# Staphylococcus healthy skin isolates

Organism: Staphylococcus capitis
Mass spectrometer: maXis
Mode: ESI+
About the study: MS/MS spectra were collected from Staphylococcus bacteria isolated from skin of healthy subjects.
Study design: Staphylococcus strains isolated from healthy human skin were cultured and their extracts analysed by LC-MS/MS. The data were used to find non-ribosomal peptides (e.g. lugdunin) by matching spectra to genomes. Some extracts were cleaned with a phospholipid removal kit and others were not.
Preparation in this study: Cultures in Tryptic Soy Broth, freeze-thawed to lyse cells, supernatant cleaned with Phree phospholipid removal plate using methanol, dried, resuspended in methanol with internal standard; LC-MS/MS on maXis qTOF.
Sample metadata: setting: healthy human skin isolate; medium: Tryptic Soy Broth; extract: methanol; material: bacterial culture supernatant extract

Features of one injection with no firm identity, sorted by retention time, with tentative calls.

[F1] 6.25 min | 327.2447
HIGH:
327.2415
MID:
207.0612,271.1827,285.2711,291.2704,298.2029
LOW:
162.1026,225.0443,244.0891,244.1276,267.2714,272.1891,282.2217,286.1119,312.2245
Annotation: Tentative composition C21H31N2O+. A better scan would help confirm this.

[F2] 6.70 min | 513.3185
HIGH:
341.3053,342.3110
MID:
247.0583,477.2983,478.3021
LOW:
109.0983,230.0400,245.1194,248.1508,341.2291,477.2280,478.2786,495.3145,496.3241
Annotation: Likely the lipid LPG 18:0 (C24H49O9P, [M+H]+). (p = 0.72)

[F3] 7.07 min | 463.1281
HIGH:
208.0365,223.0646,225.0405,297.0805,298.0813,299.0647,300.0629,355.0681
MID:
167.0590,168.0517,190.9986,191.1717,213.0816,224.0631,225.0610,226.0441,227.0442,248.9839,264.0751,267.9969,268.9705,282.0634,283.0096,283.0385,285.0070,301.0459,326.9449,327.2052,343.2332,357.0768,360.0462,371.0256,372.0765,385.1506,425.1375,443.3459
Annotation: Tentative composition C23H22F3N2O3S+. (p = 0.55)

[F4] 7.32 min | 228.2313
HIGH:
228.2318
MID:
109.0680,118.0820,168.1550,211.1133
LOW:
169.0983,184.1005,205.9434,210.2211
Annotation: Tentative composition C14H30NO+. A better scan would help confirm this.

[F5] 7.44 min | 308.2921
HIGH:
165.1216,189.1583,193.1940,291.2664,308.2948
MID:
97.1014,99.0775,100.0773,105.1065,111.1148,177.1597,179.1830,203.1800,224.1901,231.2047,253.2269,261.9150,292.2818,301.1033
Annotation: Tentative composition C20H38NO+. A better scan would help confirm this.

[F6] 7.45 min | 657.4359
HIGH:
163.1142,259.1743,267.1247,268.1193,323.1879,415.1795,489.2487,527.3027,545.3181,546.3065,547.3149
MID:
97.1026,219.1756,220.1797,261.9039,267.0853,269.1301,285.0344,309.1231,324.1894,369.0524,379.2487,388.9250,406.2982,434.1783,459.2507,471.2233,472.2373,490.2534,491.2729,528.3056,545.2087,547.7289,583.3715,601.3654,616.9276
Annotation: Ion formula C39H61O8+; adduct and structure open. A better scan would help confirm this.

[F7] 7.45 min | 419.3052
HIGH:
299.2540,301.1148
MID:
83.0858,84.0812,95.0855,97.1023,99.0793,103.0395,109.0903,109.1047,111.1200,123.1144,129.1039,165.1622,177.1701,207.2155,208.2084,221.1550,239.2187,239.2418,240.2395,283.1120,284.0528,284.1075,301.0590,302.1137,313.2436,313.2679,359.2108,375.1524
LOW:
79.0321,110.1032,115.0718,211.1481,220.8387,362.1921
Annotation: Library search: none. No formula scored well. Mass differences fit C6H12O6 to 239.2418. Fragments with one fitting formula: 129.1039 C6H13N2O+, 97.1023 C7H13+, 84.0812 C5H10N+, 83.0858 C6H11+.

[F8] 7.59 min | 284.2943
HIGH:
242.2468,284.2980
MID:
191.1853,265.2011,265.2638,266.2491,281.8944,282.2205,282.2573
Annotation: Tentative composition C18H38NO+.

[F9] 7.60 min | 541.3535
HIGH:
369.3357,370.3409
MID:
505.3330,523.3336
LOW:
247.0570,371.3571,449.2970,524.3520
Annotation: Main product ions: 523.3336 C26H52O8P+, 369.3357 C23H45O3+. A weak lead: LPG 20:0, C26H53O9P, [M+H]+. (p = 0.59)

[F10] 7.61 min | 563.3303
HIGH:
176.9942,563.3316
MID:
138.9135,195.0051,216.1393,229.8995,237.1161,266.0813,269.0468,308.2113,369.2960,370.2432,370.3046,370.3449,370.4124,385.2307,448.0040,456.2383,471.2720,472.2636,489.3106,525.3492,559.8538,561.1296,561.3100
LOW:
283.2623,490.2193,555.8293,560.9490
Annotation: Tentative composition C26H53NaO9P+. A better scan would help confirm this.

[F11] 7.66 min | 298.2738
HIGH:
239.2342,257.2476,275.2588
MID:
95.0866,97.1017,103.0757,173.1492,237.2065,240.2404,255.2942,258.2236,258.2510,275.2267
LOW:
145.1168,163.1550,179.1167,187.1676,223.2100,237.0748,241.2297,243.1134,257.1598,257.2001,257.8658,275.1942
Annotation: Tentative composition C18H36NO2+. A better scan would help confirm this. (p = 0.84)

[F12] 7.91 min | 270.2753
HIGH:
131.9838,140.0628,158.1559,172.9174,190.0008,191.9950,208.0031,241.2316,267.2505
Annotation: Tentative composition C17H36NO+. A better scan would help confirm this.

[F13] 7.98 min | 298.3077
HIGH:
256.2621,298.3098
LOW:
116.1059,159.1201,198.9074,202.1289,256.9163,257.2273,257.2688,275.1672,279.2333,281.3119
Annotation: C19H40NO+; most likely C19H39NO as [M+H]+. No structure assigned. A better scan would help confirm this. (p = 0.85)

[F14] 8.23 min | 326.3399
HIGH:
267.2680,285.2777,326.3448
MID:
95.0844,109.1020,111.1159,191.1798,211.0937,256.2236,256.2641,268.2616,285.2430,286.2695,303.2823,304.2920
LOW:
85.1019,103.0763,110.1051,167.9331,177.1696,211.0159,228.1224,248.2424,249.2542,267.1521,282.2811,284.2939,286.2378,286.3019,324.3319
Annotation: Tentative composition C21H44NO+. A better scan would help confirm this.

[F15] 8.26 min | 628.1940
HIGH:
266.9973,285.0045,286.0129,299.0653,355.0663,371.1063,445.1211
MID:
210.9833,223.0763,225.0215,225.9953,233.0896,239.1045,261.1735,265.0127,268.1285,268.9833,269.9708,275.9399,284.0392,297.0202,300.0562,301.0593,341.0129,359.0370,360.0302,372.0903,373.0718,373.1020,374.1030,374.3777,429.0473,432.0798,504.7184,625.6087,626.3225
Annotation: Reads as siloxane background ion. A better scan would help confirm this. (p = 0.93)

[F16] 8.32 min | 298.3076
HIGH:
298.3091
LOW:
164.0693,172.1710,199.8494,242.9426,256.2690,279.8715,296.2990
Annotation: Tentative composition C19H40NO+. A better scan would help confirm this.
